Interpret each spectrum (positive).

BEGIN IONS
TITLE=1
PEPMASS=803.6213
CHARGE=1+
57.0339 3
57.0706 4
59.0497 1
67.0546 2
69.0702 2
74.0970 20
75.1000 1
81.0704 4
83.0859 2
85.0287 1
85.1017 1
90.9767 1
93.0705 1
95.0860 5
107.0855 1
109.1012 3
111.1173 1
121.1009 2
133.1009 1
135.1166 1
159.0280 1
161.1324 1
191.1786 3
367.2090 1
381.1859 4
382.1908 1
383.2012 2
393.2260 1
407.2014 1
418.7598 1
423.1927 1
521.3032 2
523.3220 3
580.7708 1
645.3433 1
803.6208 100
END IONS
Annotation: Small ions: 161.1324 C12H17+, 111.1173 C8H15+, 109.1012 C8H13+, 107.0855 C8H11+, 95.0860 C7H11+, 85.1017 C6H13+, 85.0287 C4H5O2+, 83.0859 C6H11+, 81.0704 C6H9+, 69.0702 C5H9+, 67.0546 C5H7+, 59.0497 C3H7O+, 57.0339 C3H5O+. RT 12.8 min.

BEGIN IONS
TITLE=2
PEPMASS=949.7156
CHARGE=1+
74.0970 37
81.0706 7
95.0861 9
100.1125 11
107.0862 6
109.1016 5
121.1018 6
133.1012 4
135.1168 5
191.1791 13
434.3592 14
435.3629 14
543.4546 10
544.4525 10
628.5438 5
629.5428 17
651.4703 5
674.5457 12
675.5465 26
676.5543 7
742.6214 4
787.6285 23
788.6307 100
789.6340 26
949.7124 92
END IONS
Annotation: Small ions: 100.1125 C6H14N+, 95.0861 C7H11+, 74.0970 C4H12N+. RT 12.9 min.

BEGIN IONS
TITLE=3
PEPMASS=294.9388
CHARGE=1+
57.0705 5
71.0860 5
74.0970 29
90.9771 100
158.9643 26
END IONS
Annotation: Likely inorganic or metal-containing ion. (p = 0.80). RT 12.8 min.

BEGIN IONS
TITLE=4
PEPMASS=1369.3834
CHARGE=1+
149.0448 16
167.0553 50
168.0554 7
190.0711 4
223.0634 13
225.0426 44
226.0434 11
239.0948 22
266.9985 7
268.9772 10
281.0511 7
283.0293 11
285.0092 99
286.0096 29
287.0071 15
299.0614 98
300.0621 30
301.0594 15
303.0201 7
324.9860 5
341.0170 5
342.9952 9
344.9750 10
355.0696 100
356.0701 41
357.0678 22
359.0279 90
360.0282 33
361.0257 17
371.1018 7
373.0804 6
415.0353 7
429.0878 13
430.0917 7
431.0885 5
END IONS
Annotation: Likely siloxane background ion. (p = 0.95). RT 12.9 min.

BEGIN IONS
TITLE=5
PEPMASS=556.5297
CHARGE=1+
56.0502 6 C3H6N+
57.0706 15 C4H9+
60.0451 100 C2H6NO+
67.0549 6 C5H7+
69.0704 6 C5H9+
71.0861 10 C5H11+
81.0704 8 C6H9+
83.0860 7 C6H11+
85.1017 6 C6H13+
89.0602 10
95.0859 10 C7H11+
97.1016 4 C7H13+
109.1015 5 C8H13+
133.0858 5
256.2634 10 C16H34NO+
264.2683 29 C18H34N+
265.2527 5 C18H33O+
270.2787 4 C17H36NO+
282.2790 32 C18H36NO+
283.2821 5
300.2894 22 C18H38NO2+
301.2922 5
318.3001 7 C18H40NO3+
520.5079 5
538.5192 19 C34H68NO3+ (H2O lost)
539.5222 8
END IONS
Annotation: Likely the lipid Cer 34:0;O3 (C34H69NO4, [M+H]+). (p = 0.71). RT 12.9 min.

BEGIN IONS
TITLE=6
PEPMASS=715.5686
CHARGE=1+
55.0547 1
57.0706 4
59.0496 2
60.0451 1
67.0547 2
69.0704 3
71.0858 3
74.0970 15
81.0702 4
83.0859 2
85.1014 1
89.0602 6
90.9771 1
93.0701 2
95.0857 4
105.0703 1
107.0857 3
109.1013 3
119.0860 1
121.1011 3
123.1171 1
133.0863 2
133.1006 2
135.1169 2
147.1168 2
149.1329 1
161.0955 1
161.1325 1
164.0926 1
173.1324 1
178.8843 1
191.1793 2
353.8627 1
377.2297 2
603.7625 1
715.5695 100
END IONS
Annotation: Small ions: 161.1325 C12H17+, 149.1329 C11H17+, 119.0860 C9H11+, 109.1013 C8H13+, 107.0857 C8H11+, 105.0703 C8H9+, 95.0857 C7H11+, 93.0701 C7H9+, 89.0602 C4H9O2+, 85.1014 C6H13+, 83.0859 C6H11+, 81.0702 C6H9+, 74.0970 C4H12N+, 71.0858 C5H11+, 69.0704 C5H9+, 67.0547 C5H7+, 59.0496 C3H7O+, 55.0547 C4H7+. Possible markers: 89.0602 (polyethylene glycol unit). RT 12.7 min.

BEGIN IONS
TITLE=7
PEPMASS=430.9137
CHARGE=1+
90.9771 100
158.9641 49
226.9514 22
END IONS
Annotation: Probably not a sample metabolite as such: salt cluster ion, C6H6O12Na7+. (p = 0.84). RT 12.8 min.

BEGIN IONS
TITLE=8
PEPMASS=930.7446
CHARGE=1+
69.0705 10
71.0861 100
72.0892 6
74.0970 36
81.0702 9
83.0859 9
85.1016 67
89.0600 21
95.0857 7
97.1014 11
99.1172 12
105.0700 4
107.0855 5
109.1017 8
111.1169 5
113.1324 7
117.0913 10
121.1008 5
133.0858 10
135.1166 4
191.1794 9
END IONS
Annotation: Small ions: 117.0913 C6H13O2+, 113.1324 C8H17+, 111.1169 C8H15+, 109.1017 C8H13+, 107.0855 C8H11+, 99.1172 C7H15+, 97.1014 C7H13+, 95.0857 C7H11+, 89.0600 C4H9O2+, 85.1016 C6H13+, 83.0859 C6H11+, 81.0702 C6H9+, 74.0970 C4H12N+, 71.0861 C5H11+. Possible markers: 89.0600 (polyethylene glycol unit). RT 12.7 min.

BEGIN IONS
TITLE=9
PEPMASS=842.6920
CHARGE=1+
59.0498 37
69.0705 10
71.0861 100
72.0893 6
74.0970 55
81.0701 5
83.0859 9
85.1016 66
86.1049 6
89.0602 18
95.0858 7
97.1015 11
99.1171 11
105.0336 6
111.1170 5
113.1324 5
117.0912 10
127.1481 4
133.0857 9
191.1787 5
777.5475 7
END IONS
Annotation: Small ions: 117.0912 C6H13O2+, 113.1324 C8H17+, 111.1170 C8H15+, 99.1171 C7H15+, 97.1015 C7H13+, 95.0858 C7H11+, 89.0602 C4H9O2+, 85.1016 C6H13+, 83.0859 C6H11+, 81.0701 C6H9+, 74.0970 C4H12N+, 71.0861 C5H11+. Possible markers: 89.0602 (polyethylene glycol unit). RT 12.7 min.

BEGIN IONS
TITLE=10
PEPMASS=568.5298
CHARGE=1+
55.0548 16 C4H7+
56.0501 8 C3H6N+
57.0705 51 C4H9+
59.0498 37 C3H7O+
60.0451 60 C2H6NO+
67.0548 31 C5H7+
69.0704 23 C5H9+
71.0861 35 C5H11+
74.0970 38 C4H12N+
79.0546 18 C6H7+
81.0704 40 C6H9+
83.0861 27 C6H11+
85.1015 21 C6H13+
87.0445 6 C4H7O2+
89.0601 100
93.0703 27 C7H9+
95.0860 36 C7H11+
97.1018 16 C7H13+
107.0858 17 C8H11+
109.1015 15 C8H13+
111.1170 8 C8H15+
117.0910 10 C6H13O2+
121.1012 26
133.0860 49
135.1170 17
177.1120 14
250.2532 12 C17H32N+
264.2684 28 C18H34N+
265.2718 8
282.2785 43
283.2828 8
286.2748 14 C17H36NO2+
532.5074 7
550.5189 65 C35H68NO3+ (H2O lost)
551.5219 29
552.5225 8
END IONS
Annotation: Likely the lipid Cer 35:1;O3 (C35H69NO4, [M+H]+). (p = 0.76). RT 12.8 min.

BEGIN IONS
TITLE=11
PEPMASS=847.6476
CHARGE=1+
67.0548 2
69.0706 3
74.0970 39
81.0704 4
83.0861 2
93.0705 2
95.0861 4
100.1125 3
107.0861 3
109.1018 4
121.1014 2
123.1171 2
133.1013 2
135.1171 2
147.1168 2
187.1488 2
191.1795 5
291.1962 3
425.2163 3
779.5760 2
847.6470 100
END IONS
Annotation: Small ions: 109.1018 C8H13+, 107.0861 C8H11+, 100.1125 C6H14N+, 95.0861 C7H11+, 93.0705 C7H9+, 83.0861 C6H11+, 81.0704 C6H9+. RT 12.8 min.

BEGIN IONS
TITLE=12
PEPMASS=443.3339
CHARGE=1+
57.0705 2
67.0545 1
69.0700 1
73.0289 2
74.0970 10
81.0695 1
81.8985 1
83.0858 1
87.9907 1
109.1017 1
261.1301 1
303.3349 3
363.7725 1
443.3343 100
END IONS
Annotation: Composition C23H48NaO6+; not identified further. Another ion of the same compound would help confirm this. RT 12.9 min.

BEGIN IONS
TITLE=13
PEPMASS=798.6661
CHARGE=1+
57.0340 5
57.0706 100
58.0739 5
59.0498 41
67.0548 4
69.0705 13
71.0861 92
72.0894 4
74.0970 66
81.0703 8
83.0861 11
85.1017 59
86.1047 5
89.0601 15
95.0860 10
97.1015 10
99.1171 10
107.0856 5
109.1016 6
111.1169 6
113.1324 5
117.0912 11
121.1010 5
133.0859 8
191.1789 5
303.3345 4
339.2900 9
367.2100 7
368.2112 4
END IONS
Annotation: Small ions: 117.0912 C6H13O2+, 111.1169 C8H15+, 109.1016 C8H13+, 99.1171 C7H15+, 97.1015 C7H13+, 95.0860 C7H11+, 89.0601 C4H9O2+, 85.1017 C6H13+, 83.0861 C6H11+, 81.0703 C6H9+. Possible markers: 89.0601 (polyethylene glycol unit). RT 12.8 min.

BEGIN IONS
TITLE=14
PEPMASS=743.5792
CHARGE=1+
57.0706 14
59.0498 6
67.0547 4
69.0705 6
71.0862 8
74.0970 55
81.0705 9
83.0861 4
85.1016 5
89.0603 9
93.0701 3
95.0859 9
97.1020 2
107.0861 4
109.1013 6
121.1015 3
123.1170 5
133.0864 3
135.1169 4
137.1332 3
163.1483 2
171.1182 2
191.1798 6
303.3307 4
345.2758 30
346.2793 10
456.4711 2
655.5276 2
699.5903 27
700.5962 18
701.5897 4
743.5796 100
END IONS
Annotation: Mass differences fit CO2 to 699.5903. Small ions: 109.1013 C8H13+, 107.0861 C8H11+, 95.0859 C7H11+, 93.0701 C7H9+, 89.0603 C4H9O2+, 85.1016 C6H13+, 83.0861 C6H11+, 67.0547 C5H7+. Possible markers: 89.0603 (polyethylene glycol unit). RT 12.8 min.

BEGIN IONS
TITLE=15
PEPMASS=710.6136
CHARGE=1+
57.0705 97 C4H9+
58.0739 5
59.0498 41 C3H7O+
60.0451 5
69.0705 8 C5H9+
71.0861 100 C5H11+
72.0893 6
74.0970 14
83.0861 9 C6H11+
85.1017 65 C6H13+
89.0602 13
95.0860 5 C7H11+
97.1016 9 C7H13+
99.1172 12 C7H15+
111.1170 5 C8H15+
113.1326 5 C8H17+
117.0914 9 C6H13O2+
119.0857 11 C9H11+
127.1482 4 C9H19+
133.0860 6
216.8400 5
END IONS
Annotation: Ion formula probably C39H84NO9+. (p = 0.59). RT 12.8 min.

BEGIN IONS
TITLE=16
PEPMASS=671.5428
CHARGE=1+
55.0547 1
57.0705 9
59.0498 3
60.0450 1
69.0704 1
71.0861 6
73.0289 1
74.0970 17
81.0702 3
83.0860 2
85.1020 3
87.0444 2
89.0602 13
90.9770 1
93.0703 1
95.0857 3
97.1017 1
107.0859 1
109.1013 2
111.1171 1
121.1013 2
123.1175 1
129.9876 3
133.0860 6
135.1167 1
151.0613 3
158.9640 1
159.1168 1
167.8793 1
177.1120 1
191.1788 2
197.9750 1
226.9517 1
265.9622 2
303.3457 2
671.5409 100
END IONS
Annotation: Small ions: 151.0613 C6H7N4O+, 111.1171 C8H15+, 109.1013 C8H13+, 107.0859 C8H11+, 97.1017 C7H13+, 95.0857 C7H11+, 93.0703 C7H9+, 89.0602 C4H9O2+, 87.0444 C4H7O2+, 83.0860 C6H11+, 81.0702 C6H9+, 74.0970 C4H12N+, 73.0289 C3H5O2+, 71.0861 C5H11+, 55.0547 C4H7+. Possible markers: 89.0602 (polyethylene glycol unit). RT 12.7 min.

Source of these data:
Source given for the study: environmental samples
MS platform: Q Exactive HF
Preparation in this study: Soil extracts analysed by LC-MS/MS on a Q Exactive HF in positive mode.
This injection: material: forest soil; setting: forest; method: positive mode LC-MS/MS, Q Exactive HF
Data set: Tuebingen Forest Soil Meta-Metabolome
